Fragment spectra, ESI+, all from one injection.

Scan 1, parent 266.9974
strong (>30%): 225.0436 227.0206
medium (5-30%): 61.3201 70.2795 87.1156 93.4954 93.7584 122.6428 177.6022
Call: Reads as siloxane background ion. Confidence 0.95. The spectrum may be mixed. Retention time: 2.1 min.

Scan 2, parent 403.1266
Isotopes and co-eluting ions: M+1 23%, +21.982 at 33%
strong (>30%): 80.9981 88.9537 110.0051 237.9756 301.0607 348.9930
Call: Best ion formula, uncertain: C21H20N2NaO5+. This scan alone may not settle the call. Retention time: 2.1 min.

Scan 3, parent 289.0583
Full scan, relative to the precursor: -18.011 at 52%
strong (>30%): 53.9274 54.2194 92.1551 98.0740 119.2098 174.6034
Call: Best ion formula, uncertain: C11H14ClN2O5+. This scan alone may not settle the call. Much of the strong signal is not assigned to this ion. Retention time: 2.1 min.

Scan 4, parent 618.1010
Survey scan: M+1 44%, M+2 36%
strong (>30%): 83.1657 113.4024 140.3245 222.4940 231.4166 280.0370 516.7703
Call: Reads as inorganic or metal-containing ion. This scan alone may not settle the call. Confidence 0.78. Retention time: 2.1 min.

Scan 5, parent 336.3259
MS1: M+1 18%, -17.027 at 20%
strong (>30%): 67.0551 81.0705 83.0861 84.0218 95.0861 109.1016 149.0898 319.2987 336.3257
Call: Ion formula C22H42NO+; adduct and structure open. Confidence 0.96. Retention time: 2.2 min.
Fragment ions: m/z 67.0551 C5H7+; m/z 81.0705 C6H9+; m/z 83.0861 C6H11+; m/z 95.0861 C7H11+; m/z 109.1016 C8H13+; m/z 336.3257 precursor

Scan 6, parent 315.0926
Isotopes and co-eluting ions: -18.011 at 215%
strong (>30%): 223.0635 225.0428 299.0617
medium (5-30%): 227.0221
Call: Reads as siloxane background ion. Confidence 0.95. Retention time: 2.2 min.

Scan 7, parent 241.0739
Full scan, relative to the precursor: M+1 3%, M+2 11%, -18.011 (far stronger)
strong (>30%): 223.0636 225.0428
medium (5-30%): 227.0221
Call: Reads as siloxane background ion. Confidence 0.95. Retention time: 2.2 min.

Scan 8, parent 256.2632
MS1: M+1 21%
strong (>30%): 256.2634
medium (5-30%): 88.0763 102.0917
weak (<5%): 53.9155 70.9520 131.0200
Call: Best ion formula, uncertain: C16H34NO+. Confidence 0.90. Retention time: 2.2 min.
Ranked candidates for C16H33NO [M+H]+: N-tetradecylacetamide, CCCCCCCCCCCCCCNC(C)=O: 28%; N-(12-methyltridecyl)acetamide, CC(=O)NCCCCCCCCCCCC(C)C: 11%; Palmitamide, CCCCCCCCCCCCCCCC(N)=O: 8%; N-dodecylbutanamide, CCCCCCCCCCCCNC(=O)CCC: 5%; something else: 48%
Fragment ions: m/z 88.0763 C4H10NO+; m/z 102.0917 C5H12NO+; m/z 256.2634 precursor

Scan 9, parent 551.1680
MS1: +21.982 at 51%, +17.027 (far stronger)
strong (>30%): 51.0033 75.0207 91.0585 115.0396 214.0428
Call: Reads as siloxane background ion. This scan alone may not settle the call. Confidence 0.88. Retention time: 2.2 min.

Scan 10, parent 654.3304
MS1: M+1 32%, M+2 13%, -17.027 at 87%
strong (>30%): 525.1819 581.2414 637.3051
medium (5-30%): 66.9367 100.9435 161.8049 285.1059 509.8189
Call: Best ion formula, uncertain: C23H49N7NaO13+. Another ion of the same compound would help confirm this. Confidence 0.76. Retention time: 2.2 min.
Fragment ions: m/z 581.2414 C19H38N6NaO13+; m/z 637.3051 C23H46N6NaO13+

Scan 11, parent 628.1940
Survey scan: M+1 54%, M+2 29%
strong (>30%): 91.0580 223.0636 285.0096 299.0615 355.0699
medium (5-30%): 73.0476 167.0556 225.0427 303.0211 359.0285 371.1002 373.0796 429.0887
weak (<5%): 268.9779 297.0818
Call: Reads as siloxane background ion. Confidence 0.95. Retention time: 2.2 min.

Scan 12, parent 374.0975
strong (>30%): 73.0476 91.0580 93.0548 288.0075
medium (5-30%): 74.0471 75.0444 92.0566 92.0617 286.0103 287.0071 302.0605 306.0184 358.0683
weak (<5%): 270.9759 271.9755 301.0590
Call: No confident match or formula. Retention time: 2.2 min.

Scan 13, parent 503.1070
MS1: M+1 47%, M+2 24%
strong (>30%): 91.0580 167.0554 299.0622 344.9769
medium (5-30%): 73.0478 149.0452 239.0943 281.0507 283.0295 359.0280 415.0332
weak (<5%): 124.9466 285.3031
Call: Reads as siloxane background ion. Confidence 0.95. Retention time: 2.2 min.

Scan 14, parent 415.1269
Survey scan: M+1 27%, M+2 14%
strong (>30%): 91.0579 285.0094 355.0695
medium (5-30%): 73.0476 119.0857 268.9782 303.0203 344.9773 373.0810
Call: Reads as siloxane background ion. Confidence 0.95. Retention time: 2.2 min.

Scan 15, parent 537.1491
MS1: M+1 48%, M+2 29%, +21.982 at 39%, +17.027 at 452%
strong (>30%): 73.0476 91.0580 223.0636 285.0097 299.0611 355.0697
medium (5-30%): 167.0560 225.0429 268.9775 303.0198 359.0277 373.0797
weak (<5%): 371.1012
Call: Reads as siloxane background ion. Confidence 0.95. Retention time: 2.2 min.

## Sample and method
Sample origin: Homo sapiens
Instrument: Thermo Scientific Q Exactive Orbitrap
Method: lipidomics positive mode
Clinical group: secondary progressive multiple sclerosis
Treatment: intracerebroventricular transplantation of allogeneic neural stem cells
Material: cerebrospinal fluid
Time: 12 months after transplantation
This injection: time group: FU12
Data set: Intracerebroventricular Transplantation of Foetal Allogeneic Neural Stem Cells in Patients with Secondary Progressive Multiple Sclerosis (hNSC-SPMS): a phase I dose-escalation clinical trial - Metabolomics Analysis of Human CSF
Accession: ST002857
